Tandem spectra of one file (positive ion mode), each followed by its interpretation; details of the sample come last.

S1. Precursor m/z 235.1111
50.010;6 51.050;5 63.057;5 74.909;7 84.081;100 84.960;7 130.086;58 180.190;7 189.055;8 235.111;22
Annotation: Ion formula probably C9H19N2O3S+. Confidence 0.68. RT = 2.3 min.
Peak assignments: 84.081: C5H10N+ | 130.086: C6H12NO2+ | 235.111: C9H19N2O3S+ precursor
Ranked candidates for C9H18N2O3S [M+H]+: 2-amino-6-(3-sulfanylpropanoylamino)hexanoic acid, NC(CCCCNC(=O)CCS)C(=O)O, p=0.12 | 6-amino-2-(3-sulfanylpropanoylamino)hexanoic acid, NCCCCC(NC(=O)CCS)C(=O)O, p=0.08 | not listed, p=0.80

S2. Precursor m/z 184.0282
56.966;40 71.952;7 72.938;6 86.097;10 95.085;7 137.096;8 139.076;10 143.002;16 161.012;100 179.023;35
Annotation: No annotation. RT = 2.7 min

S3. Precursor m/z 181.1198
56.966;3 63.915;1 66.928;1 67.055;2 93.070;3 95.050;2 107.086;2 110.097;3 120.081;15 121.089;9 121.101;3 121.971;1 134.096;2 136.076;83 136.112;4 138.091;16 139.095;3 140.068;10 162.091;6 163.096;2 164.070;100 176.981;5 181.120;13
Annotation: Fragments with one fitting formula: 138.091 C8H12NO+, 136.076 C8H10NO+, 120.081 C8H10N+. Often a marker: 136.076 (tyrosine immonium); isomers are possible. RT = 3.3 min

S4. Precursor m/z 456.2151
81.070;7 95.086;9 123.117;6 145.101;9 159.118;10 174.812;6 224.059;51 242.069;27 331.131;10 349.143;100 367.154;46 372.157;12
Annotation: Fragments with one fitting formula: 145.101 C11H13+, 123.117 C9H15+, 95.086 C7H11+, 81.070 C6H9+. RT = 5.2 min

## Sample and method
Species: Rattus norvegicus
Mass spectrometer: Q Exactive
Method: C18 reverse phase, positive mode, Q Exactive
Material: feces
Latitude and longitude as deposited: 42.06 N, 87.67 W
Treatment: control diet
Extract: methanol-water methanol-water (1:1)
Strain: Sprague Dawley
Time: time point 4
Sleep: sleep deprivation
Study: ONR Primary - Stool and Plasma
Keywords: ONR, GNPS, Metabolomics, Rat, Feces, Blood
